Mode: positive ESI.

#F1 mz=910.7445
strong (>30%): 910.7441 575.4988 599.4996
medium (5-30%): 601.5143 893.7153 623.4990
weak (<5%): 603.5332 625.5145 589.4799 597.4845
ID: Ion C57H100NO7+, likely [M+NH4]+ of C57H96O7; structure open. Class: Glycerolipids. Estimated probability 0.93. Observed at 583 s.
Peak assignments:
  910.7441 C57H100NO7+ precursor
  625.5145 C41H69O4+
  623.4990 C41H67O4+
  603.5332 C39H71O4+
  601.5143 C39H69O4+
  599.4996 C39H67O4+
  597.4845 C39H65O4+
  589.4799 C37H65O5+
  575.4988 C37H67O4+

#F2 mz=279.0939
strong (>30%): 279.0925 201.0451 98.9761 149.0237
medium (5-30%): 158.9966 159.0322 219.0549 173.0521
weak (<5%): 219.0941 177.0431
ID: [M+H]+ of C18H15OP: Triphenylphosphine oxide, O=P(c1ccccc1)(c1ccccc1)c1ccccc1, or an isomer much like it. Observed at 584 s.

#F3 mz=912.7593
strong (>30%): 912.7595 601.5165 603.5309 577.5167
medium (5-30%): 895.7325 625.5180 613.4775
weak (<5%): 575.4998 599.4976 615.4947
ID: Tentative composition C57H102NO7+. Observed at 593 s.
Peak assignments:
  912.7595 C57H102NO7+ precursor
  895.7325 C57H99O7+ loss of NH3
  625.5180 C41H69O4+
  603.5309 C39H71O4+
  601.5165 C39H69O4+
  577.5167 C37H69O4+
  575.4998 C37H67O4+

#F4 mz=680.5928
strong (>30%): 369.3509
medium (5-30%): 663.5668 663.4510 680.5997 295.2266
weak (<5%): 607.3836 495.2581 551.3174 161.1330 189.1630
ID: Tentatively CCCc1oc(CCCCCCCCC(=O)OC2CCC3(C)C(=CCC4C3CCC3(C)C(C(C)CCCC(C)C)CCC43)C2)c(C)c1C or a related isomer (C45H74O3, [M+NH4]+). Class: Steroids and steroid derivatives. Estimated probability 0.52. Observed at 604 s.
Peak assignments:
  680.5997 C45H78NO3+ precursor
  663.5668 C45H75O3+ loss of NH3
  369.3509 C27H45+
  295.2266 C18H31O3+

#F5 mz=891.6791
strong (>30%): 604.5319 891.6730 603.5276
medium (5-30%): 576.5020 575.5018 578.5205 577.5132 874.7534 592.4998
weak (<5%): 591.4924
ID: Tentative composition C55H96KO6+. Observed at 607 s.
Peak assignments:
  891.6730 C55H96KO6+ precursor
  604.5319 C41H73K+•
  603.5276 C41H72K+
  578.5205 C39H71K+•
  577.5132 C39H70K+
  576.5020 C39H69K+•
  575.5018 C37H67O4+

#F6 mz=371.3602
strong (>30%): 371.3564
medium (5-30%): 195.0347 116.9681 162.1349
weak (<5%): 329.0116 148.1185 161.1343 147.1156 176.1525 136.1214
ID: Not annotated. Observed at 637 s.

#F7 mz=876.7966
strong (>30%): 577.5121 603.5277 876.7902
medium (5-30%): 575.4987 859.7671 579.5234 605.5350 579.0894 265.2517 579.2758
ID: The ion is C55H106NO6+. A better scan would help confirm this. Observed at 639 s.

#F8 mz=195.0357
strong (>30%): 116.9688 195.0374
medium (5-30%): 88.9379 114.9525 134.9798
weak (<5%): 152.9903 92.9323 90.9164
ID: Reads as inorganic or metal-containing ion. Estimated probability 0.80. Observed at 663 s.

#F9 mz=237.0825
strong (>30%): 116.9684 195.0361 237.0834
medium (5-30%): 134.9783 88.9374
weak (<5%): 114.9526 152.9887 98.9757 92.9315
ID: Reads as calcium adduct ion (CaC8H21O3S+). Estimated probability 0.93. Observed at 663 s.

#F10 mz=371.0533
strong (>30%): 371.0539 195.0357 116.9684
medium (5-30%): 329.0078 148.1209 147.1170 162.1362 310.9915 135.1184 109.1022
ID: Reads as metal adduct ion. A better scan would help confirm this. Estimated probability 0.72. Observed at 663 s.

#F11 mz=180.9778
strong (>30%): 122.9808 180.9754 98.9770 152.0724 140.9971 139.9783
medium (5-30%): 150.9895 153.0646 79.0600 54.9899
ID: Reads as inorganic or metal-containing ion. Estimated probability 0.80. Observed at 668 s.

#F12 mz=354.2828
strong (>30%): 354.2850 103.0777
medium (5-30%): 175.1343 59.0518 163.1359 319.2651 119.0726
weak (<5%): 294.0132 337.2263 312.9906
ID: The ion is C17H40NO6+. A better scan would help confirm this. Observed at 671 s.

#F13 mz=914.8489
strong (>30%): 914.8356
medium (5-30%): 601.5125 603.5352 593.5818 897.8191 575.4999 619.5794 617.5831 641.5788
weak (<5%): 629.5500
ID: Tentative composition C59H112NO5+. Observed at 672 s.

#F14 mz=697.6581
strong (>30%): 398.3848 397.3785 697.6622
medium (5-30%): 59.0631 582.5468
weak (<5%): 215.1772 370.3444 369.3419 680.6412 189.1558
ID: Tentative composition C46H85N2O2+. Another ion of the same compound would help confirm this. Estimated probability 0.62. Observed at 674 s.
Peak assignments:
  697.6622 C46H85N2O2+ precursor
  397.3785 C24H49N2O2+

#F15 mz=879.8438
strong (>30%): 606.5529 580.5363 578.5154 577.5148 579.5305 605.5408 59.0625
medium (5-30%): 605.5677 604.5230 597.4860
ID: The ion is C55H111N2O5+. Another ion of the same compound would help confirm this. Observed at 675 s.

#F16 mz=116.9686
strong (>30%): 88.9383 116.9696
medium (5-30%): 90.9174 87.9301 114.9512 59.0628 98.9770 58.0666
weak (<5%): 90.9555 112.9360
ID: Reads as inorganic or metal-containing ion. Estimated probability 0.80. Observed at 676 s.

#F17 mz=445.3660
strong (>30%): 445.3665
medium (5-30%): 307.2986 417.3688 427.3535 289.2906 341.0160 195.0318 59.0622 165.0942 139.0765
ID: Tentative composition C29H49O3+. A better scan would help confirm this. Observed at 676 s.

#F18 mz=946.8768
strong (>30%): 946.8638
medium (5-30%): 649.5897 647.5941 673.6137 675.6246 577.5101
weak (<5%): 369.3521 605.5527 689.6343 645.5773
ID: The ion is C60H116NO6+. Class: Glycerolipids. A better scan would help confirm this. Estimated probability 0.98. Observed at 677 s.
Peak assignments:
  689.6343 C44H83NO4+•
  675.6246 C44H83O4+
  673.6137 C44H81O4+
  647.5941 C42H79O4+
  645.5773 C42H77O4+
  605.5527 C39H73O4+
  577.5101 C36H67NO4+•
  369.3521 C27H45+

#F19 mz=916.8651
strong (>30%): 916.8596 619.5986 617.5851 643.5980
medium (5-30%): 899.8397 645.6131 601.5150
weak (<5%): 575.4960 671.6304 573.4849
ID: Mass differences fit NH3 to 899.8397. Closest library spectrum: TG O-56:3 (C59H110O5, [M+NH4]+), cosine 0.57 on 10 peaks; too weak to name it. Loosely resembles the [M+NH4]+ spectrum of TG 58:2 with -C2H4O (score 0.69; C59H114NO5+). Observed at 680 s.

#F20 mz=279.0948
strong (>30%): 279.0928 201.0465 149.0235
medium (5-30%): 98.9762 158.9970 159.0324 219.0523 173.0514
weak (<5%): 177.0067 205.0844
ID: [M+H]+ of C18H15OP: Triphenylphosphine oxide, O=P(c1ccccc1)(c1ccccc1)c1ccccc1, or an isomer much like it. Observed at 689 s.

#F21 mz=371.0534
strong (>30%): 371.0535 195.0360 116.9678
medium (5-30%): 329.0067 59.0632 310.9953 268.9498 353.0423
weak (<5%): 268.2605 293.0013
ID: Reads as metal adduct ion. Estimated probability 0.78. Observed at 695 s.

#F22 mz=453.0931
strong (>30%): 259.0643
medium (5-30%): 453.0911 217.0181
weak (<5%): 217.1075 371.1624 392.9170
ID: Candidate ion formulas, none certain: C20H22O10P+, score 0.10. Observed at 695 s.

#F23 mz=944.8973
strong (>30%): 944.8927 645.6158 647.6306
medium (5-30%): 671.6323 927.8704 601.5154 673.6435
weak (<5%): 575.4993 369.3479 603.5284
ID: Tentative composition C61H118NO5+. Observed at 696 s.
Peak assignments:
  944.8927 C61H118NO5+ precursor
  927.8704 C61H115O5+ loss of NH3
  671.6323 C45H83O3+
  647.6306 C43H83O3+
  645.6158 C43H81O3+
  575.4993 C37H67O4+

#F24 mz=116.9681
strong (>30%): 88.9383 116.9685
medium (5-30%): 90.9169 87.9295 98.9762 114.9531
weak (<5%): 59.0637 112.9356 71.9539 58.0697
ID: Reads as inorganic or metal-containing ion. Estimated probability 0.80. Observed at 697 s.

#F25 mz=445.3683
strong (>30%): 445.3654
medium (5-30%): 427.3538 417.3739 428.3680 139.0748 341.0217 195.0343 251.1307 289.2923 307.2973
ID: Tentative composition C29H49O3+. This spectrum alone may not be enough to confirm it. Observed at 715 s.

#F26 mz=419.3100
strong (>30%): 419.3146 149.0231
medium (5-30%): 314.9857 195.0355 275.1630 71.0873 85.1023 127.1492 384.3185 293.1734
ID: Tentatively Diisononyl phthalate, CC(C)CCCCCCOC(=O)c1ccccc1C(=O)OCCCCCCC(C)C or a related isomer (C26H42O4, [M+H]+). Class: Benzene and substituted derivatives. Estimated probability 0.53. Observed at 760 s.
Peak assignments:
  419.3146 C26H43O4+ precursor
  293.1734 C17H25O4+
  275.1630 C17H23O3+
  149.0231 C8H5O3+
  127.1492 C9H19+
  85.1023 C6H13+
Chance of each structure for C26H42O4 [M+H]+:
  Diisononyl phthalate, CC(C)CCCCCCOC(=O)c1ccccc1C(=O)OCCCCCCC(C)C 0.53
  Bis(3,5,5-trimethylhexyl) phthalate, CC(CCOC(=O)c1ccccc1C(=O)OCCC(C)CC(C)(C)C)CC(C)(C)C 0.07
  Dinonyl phthalate, CCCCCCCCCOC(=O)c1ccccc1C(=O)OCCCCCCCCC 0.04
  none of these 0.36

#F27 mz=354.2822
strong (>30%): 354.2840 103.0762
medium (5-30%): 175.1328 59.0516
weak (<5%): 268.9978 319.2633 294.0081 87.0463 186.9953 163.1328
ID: Small ions: 163.1328 C8H19O3+, 103.0762 C5H11O2+. Observed at 793 s.

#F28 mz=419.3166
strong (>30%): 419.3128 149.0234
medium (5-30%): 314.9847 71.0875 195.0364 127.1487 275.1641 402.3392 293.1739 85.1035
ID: [M+H]+ of C26H42O4; probably Diisononyl phthalate, CC(C)CCCCCCOC(=O)c1ccccc1C(=O)OCCCCCCC(C)C or a near isomer. Class: Benzene and substituted derivatives. Estimated probability 0.84. Observed at 807 s.
Peak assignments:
  419.3128 C26H43O4+ precursor
  293.1739 C17H25O4+
  275.1641 C17H23O3+
  149.0234 C8H5O3+
  127.1487 C9H19+
Chance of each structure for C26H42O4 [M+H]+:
  Diisononyl phthalate, CC(C)CCCCCCOC(=O)c1ccccc1C(=O)OCCCCCCC(C)C 0.32
  Bis(3,5,5-trimethylhexyl) phthalate, CC(CCOC(=O)c1ccccc1C(=O)OCCC(C)CC(C)(C)C)CC(C)(C)C 0.09
  Dinonyl phthalate, CCCCCCCCCOC(=O)c1ccccc1C(=O)OCCCCCCCCC 0.03
  none of these 0.56

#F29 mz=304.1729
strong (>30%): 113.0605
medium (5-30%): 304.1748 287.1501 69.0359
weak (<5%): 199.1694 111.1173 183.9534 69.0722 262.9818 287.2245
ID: [M+NH4]+ of C14H22O6, probably C=C(C)C(=O)OCCOCCOCCOC(=O)C(=C)C. Class: Carboxylic acids and derivatives. Estimated probability 0.79. Observed at 823 s.
Peak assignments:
  304.1748 C14H26NO6+ precursor
  287.1501 C14H23O6+ loss of NH3
  113.0605 C6H9O2+ (*CCOC(=O)C(=C)C)
Chance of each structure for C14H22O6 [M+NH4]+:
  C=C(C)C(=O)OCCOCCOCCOC(=O)C(=C)C 0.79
  none of these 0.21

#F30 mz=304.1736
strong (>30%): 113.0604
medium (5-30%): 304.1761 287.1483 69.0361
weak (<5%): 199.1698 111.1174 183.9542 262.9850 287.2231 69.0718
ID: [M+NH4]+ of C14H22O6, probably C=C(C)C(=O)OCCOCCOCCOC(=O)C(=C)C. Class: Carboxylic acids and derivatives. Estimated probability 0.79. Observed at 868 s.
Peak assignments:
  304.1761 C14H26NO6+ precursor
  287.1483 C14H23O6+ loss of NH3
  199.1698 C12H23O2+
  113.0604 C6H9O2+ (*CCOC(=O)C(=C)C)
  111.1174 C8H15+
Chance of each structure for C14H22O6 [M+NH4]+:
  C=C(C)C(=O)OCCOCCOCCOC(=O)C(=C)C 0.79
  none of these 0.21

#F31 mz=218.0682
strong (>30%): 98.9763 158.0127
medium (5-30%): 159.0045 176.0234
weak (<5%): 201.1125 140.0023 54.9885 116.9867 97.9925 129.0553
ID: Reads as calcium adduct ion (CaC7H16NO4+). Estimated probability 0.62. Observed at 920 s.

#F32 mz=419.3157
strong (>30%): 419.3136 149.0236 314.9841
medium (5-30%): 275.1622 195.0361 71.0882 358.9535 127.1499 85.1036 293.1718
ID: The ion is C26H43O4+. A better scan would help confirm this. Observed at 999 s.

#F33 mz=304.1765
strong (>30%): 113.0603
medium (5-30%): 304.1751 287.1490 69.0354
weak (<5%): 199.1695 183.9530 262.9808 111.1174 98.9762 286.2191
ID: [M+NH4]+ of C14H22O6, probably C=C(C)C(=O)OCCOCCOCCOC(=O)C(=C)C. Class: Carboxylic acids and derivatives. Estimated probability 0.79. Observed at 1017 s.
Peak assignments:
  304.1751 C14H26NO6+ precursor
  287.1490 C14H23O6+ loss of NH3
  113.0603 C6H9O2+ (*CCOC(=O)C(=C)C)
Chance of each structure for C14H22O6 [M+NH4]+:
  C=C(C)C(=O)OCCOCCOCCOC(=O)C(=C)C 0.79
  none of these 0.21

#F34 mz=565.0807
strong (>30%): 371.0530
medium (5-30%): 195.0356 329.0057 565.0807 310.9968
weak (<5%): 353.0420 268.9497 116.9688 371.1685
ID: Candidate ion formulas, none certain: C16H27N2O16P2+, score 0.10. Observed at 1054 s.

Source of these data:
Sample origin: Homo sapiens
Material: fasted plasma
Method: positive mode QTOF
Clinical group: healthy control
Data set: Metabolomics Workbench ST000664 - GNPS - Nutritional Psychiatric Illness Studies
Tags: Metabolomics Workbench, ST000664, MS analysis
